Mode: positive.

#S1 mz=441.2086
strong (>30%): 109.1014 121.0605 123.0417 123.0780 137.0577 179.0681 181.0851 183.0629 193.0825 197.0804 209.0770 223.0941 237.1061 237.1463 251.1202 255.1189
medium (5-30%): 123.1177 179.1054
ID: Fragments with one fitting formula: 123.1177 C9H15+, 109.1014 C8H13+. RT 5.7 min.

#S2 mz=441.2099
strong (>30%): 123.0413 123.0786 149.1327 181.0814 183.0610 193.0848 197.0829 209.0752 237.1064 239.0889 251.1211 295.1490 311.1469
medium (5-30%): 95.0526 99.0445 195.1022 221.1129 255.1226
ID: Losses from the precursor: C6H10O4 to 295.1490. Fragments with one fitting formula: 149.1327 C11H17+, 99.0445 C5H7O2+. RT 5.7 min.

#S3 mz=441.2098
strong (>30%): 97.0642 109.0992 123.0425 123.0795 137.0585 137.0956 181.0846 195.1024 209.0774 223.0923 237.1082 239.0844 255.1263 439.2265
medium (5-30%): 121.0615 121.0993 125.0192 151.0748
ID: Best ion formula, uncertain: C22H33O9+. A better scan would help confirm this. Some main peaks are unassigned, so the spectrum may be mixed. RT 5.7 min.

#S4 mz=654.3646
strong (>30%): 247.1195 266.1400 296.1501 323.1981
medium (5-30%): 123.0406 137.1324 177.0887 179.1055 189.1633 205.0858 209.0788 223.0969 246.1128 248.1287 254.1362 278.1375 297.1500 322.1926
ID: Fragments with one fitting formula: 137.1324 C10H17+. RT 5.9 min.

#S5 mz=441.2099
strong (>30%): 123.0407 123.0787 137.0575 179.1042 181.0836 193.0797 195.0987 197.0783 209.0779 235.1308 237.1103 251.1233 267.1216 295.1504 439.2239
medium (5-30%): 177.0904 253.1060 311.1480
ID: C20H34NaO9+; most likely C20H34O9 as [M+Na]+. No structure assigned. A better scan would help confirm this. (p = 0.81). RT 6.2 min.
Peak assignments: 295.1504 C14H24NaO5+; 251.1233 C12H20NaO4+; 179.1042 C9H16NaO2+; 177.0904 C11H13O2+

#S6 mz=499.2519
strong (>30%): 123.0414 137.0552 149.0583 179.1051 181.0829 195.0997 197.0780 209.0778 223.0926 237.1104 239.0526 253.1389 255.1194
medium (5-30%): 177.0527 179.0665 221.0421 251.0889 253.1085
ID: Tentative formulas, best first: C23H40NaO10+ 0.14. RT 6.3 min.

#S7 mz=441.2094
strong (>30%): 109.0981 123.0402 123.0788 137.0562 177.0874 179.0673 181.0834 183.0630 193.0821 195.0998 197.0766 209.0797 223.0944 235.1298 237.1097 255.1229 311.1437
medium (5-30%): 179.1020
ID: C20H34NaO9+; most likely C20H34O9 as [M+Na]+. No structure assigned. A better scan would help confirm this. (p = 0.81). RT 6.4 min.
Peak assignments: 311.1437 C14H24NaO6+; 235.1298 C12H20NaO3+; 177.0874 C9H14NaO2+

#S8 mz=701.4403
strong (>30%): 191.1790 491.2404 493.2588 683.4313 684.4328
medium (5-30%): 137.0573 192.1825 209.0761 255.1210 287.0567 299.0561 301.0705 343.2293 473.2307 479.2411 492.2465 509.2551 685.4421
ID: Losses from the precursor: H2O to 683.4313. RT 6.4 min.

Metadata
Organism: Myrmecridium schulzeri
Mass spectrometer: impact HD
Preparation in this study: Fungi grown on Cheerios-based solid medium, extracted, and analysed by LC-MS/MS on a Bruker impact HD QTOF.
Material: fungal culture extract
Medium: Cheerios-based medium
Data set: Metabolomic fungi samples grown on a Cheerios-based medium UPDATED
